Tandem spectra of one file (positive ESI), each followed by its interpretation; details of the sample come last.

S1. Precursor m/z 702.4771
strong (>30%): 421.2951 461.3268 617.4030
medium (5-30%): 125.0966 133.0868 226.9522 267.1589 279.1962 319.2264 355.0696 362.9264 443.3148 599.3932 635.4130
Ion formula C37H68NO11+; adduct and structure open. RT = 11.5 min

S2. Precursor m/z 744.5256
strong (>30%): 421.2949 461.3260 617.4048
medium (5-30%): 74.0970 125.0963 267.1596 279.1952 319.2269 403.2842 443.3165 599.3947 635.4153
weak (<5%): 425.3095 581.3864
Ion formula C40H74NO11+; adduct and structure open. A better scan would help confirm this. Some main peaks are unassigned, so the spectrum may be mixed. RT = 11.5 min

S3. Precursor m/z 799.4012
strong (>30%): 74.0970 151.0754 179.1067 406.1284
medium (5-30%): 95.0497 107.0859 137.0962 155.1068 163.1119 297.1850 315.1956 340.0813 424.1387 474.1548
Ion formula probably C42H59N2O13+. (p = 0.56). RT = 11.6 min.
Fragment ions: m/z 424.1387 C23H22NO7+; m/z 406.1284 C23H20NO6+; m/z 340.0813 C18H14NO6+; m/z 315.1956 C20H27O3+; m/z 297.1850 C20H25O2+; m/z 179.1067 C11H15O2+; m/z 163.1119 C11H15O+; m/z 155.1068 C9H15O2+; m/z 151.0754 C9H11O2+; m/z 137.0962 C9H13O+; m/z 107.0859 C8H11+; m/z 95.0497 C6H7O+; m/z 74.0970 C4H12N+

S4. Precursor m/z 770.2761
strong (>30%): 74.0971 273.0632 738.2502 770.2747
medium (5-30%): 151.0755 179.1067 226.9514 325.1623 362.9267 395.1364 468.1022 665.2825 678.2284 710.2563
Losses from the precursor: CH4O to 738.2502, C2H4O2 to 710.2563. Small ions: 151.0755 C9H11O2+. RT = 11.6 min

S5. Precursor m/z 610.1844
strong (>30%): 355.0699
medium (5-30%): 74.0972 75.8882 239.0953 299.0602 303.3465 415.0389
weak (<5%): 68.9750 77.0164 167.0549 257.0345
Reads as siloxane background ion. (p = 0.95). RT = 11.6 min

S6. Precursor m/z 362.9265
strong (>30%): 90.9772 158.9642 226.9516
Reads as salt cluster ion (C5H5O10Na6+). (p = 0.97). RT = 11.7 min

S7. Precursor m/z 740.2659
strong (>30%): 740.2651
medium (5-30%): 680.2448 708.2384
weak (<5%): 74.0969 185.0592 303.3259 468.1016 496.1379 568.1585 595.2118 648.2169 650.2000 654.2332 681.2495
Losses from the precursor: C2H4O2 to 680.2448. Small ions: 74.0969 C4H12N+. RT = 11.7 min

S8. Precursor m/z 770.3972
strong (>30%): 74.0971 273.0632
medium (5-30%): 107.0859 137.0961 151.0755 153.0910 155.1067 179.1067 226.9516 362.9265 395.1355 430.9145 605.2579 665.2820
Small ions: 155.1067 C9H15O2+, 151.0755 C9H11O2+, 137.0961 C9H13O+, 107.0859 C8H11+. RT = 11.7 min

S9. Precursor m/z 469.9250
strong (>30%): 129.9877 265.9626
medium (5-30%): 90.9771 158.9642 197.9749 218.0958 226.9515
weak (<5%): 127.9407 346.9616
Reads as inorganic or metal-containing ion. (p = 0.80). RT = 11.7 min

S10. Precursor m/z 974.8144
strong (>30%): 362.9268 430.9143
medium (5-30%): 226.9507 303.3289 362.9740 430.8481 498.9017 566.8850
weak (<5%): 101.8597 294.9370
Reads as salt cluster ion (C14H14O28Na15+). (p = 0.65). RT = 11.7 min

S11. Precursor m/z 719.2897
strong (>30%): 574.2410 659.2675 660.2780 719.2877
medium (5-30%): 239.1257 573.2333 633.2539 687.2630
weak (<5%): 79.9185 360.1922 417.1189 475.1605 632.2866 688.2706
Losses from the precursor: CH4O to 687.2630, C6H10O4 to 573.2333. RT = 11.8 min

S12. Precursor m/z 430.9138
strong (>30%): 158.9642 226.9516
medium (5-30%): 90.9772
Reads as inorganic or metal-containing ion. (p = 0.80). RT = 11.8 min

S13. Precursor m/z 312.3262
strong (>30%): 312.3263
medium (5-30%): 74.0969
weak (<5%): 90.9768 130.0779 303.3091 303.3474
C20H42NO+; most likely C20H41NO as [M+H]+. No structure assigned. (p = 0.84). RT = 11.8 min.
Fragment ions: m/z 312.3263 C20H42NO+ precursor; m/z 74.0969 C4H12N+
Candidates for C20H41NO [M+H]+, with the chance of each: N,N-diethylhexadecanamide, CCCCCCCCCCCCCCCC(=O)N(CC)CC, p=0.40; other, p=0.60

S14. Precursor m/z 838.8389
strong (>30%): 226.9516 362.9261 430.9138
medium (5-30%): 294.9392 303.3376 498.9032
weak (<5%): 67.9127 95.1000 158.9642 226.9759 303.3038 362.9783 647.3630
Reads as salt cluster ion (C12H8O20F6Na11+). (p = 0.89). RT = 11.8 min

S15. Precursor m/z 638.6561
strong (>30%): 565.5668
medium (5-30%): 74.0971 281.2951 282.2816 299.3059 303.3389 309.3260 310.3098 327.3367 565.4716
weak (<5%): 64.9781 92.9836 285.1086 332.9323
Candidate ion formulas, none certain: C40H84N3O2+ 0.44. RT = 11.8 min

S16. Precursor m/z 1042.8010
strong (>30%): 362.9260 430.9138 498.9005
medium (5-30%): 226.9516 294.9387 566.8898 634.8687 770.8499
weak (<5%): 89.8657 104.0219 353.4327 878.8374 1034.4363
Reads as salt cluster ion (C15H13O28F3Na15+). (p = 0.95). RT = 11.8 min

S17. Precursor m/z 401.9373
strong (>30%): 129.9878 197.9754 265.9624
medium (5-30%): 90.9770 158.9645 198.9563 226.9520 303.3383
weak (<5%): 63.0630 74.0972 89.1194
Reads as inorganic or metal-containing ion. (p = 0.80). RT = 11.9 min

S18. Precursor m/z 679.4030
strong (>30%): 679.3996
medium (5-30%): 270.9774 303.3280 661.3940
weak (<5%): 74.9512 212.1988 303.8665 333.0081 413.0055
Ion formula probably C35H60NaO11+. RT = 11.9 min

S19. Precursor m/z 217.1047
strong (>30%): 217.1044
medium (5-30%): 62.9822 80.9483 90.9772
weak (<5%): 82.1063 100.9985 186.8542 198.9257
Reads as inorganic or metal-containing ion. A better scan would help confirm this. (p = 0.78). RT = 11.9 min

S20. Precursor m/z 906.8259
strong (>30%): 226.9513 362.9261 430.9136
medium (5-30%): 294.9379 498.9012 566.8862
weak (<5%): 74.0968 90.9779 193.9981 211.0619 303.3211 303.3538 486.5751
Reads as salt cluster ion (C13H13O26Na14+). (p = 0.90). RT = 12.0 min

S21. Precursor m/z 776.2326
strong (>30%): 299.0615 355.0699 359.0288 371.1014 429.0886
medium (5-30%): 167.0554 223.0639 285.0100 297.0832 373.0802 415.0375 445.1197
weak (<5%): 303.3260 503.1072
Reads as siloxane background ion. (p = 0.95). RT = 12.0 min

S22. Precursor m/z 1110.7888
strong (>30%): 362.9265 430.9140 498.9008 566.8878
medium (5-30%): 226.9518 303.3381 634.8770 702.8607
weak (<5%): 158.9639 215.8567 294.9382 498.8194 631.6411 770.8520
Reads as salt cluster ion (C16H12O28F6Na15+). (p = 0.90). RT = 12.0 min

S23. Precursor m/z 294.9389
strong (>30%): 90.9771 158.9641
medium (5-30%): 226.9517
Reads as inorganic or metal-containing ion. (p = 0.80). RT = 12.2 min

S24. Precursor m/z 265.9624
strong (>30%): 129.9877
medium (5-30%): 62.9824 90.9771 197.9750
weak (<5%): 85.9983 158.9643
Reads as inorganic or metal-containing ion. (p = 0.80). RT = 12.3 min

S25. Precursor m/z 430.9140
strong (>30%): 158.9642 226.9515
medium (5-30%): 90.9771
Reads as inorganic or metal-containing ion. (p = 0.80). RT = 12.3 min

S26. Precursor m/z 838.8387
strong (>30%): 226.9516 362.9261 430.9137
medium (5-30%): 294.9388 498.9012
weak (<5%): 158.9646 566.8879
Reads as salt cluster ion (C12H8O20F6Na11+). (p = 0.89). RT = 12.4 min

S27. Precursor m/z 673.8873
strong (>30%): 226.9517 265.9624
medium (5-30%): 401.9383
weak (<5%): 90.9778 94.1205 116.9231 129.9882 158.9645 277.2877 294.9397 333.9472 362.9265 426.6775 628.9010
Reads as inorganic or metal-containing ion. (p = 0.80). RT = 12.4 min

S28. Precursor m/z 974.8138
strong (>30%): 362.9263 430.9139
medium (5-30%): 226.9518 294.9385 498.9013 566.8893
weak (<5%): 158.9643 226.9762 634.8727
Reads as salt cluster ion (C14H14O28Na15+). (p = 0.65). RT = 12.4 min

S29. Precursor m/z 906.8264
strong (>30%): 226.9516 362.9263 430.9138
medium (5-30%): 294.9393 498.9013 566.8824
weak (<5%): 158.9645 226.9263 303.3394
Reads as salt cluster ion (C13H13O26Na14+). (p = 0.90). RT = 12.4 min

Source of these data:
MS platform: Q Exactive HF
Preparation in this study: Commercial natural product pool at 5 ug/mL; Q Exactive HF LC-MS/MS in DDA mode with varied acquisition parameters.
This injection: method: DDA, NCE 20; dose: 5 ug/mL; material: commercial natural products pool
Dataset: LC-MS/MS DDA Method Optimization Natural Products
Tags: Natural compounds, Parameters, DDA
